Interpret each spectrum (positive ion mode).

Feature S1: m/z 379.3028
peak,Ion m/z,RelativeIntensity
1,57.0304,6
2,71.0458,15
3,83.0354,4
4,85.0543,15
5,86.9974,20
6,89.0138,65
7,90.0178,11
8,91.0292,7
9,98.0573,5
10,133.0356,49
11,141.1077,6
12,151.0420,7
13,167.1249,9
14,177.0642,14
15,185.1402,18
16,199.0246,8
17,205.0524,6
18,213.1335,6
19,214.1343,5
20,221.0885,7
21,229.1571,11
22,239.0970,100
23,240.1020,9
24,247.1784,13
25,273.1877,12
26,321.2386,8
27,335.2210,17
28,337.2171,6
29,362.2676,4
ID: Ion formula probably C20H43O6+. This scan alone may not settle the call. Some main peaks are unassigned, so the spectrum may be mixed. Elutes at 2.4 min.

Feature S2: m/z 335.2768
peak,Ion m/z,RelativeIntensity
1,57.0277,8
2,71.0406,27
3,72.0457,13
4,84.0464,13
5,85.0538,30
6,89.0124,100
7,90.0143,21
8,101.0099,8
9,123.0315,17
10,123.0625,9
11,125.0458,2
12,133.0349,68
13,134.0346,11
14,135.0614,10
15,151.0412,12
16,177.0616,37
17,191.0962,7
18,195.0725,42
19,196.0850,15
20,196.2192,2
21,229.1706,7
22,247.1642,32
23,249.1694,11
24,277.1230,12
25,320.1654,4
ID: Ion formula probably C18H39O5+. This scan alone may not settle the call. Some main peaks are unassigned, so the spectrum may be mixed. Elutes at 2.4 min.

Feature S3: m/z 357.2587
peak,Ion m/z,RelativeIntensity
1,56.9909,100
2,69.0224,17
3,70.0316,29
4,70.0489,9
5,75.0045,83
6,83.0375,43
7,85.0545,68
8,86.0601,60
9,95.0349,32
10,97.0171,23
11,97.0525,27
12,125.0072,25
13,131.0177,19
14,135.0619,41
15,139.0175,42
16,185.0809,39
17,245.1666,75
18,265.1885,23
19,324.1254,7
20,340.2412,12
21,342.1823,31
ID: Ion formula probably C20H37O5+. This scan alone may not settle the call. Elutes at 2.4 min.

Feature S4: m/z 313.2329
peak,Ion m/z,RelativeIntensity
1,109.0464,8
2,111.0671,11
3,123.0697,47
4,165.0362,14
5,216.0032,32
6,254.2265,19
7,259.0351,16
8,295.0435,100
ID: Composition C16H34NaO4+; not identified further. Another ion of the same compound would help confirm this. Elutes at 2.4 min.

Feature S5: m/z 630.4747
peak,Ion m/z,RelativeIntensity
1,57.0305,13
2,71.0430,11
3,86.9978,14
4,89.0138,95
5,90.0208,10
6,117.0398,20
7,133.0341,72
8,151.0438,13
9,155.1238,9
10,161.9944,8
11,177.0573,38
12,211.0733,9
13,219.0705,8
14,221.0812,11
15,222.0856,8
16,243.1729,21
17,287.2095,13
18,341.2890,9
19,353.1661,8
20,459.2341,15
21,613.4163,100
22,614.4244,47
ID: Ion formula probably C31H68NO11+. This scan alone may not settle the call. Elutes at 2.4 min.

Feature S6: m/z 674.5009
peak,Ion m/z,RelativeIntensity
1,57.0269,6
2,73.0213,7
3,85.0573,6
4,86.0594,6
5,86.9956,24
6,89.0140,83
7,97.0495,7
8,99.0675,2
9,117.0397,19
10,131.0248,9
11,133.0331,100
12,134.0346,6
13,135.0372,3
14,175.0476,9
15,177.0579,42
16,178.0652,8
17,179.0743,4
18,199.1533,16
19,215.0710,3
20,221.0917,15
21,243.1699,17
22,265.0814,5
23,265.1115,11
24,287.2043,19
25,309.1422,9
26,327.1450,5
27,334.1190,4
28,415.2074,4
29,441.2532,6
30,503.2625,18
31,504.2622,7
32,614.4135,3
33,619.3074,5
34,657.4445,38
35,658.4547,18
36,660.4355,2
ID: Ion formula probably C33H72NO12+. This scan alone may not settle the call. Elutes at 2.4 min.

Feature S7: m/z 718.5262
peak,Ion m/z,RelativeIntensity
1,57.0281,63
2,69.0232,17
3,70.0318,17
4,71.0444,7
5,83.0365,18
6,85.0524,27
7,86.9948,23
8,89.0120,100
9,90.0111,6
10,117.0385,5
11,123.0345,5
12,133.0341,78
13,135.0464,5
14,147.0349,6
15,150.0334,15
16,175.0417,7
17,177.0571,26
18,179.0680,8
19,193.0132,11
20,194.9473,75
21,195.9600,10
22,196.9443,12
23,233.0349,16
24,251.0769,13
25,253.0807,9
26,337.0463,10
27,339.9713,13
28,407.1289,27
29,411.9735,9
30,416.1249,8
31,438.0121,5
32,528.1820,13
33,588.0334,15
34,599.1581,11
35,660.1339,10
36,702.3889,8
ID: Ion formula probably C35H76NO13+. This scan alone may not settle the call. Elutes at 2.4 min.

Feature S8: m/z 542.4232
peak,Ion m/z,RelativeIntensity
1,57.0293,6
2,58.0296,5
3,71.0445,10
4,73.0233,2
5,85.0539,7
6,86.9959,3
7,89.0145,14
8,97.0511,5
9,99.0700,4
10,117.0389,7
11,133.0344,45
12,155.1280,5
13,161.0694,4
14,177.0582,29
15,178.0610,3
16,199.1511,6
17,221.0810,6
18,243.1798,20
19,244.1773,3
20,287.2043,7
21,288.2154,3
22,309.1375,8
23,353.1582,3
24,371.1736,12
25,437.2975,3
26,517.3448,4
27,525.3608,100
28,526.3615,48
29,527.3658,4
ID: Composition C27H60NO9+; not identified further. This scan alone may not settle the call. Elutes at 2.5 min.

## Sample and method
Species: Antarctic bacteria
Instrument: Agilent QTOF
Treatment: sodium nitroprusside (SNP)
Data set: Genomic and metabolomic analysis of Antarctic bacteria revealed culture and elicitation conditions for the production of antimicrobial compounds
Tags: Metabolome, Antarctic, Bacteria
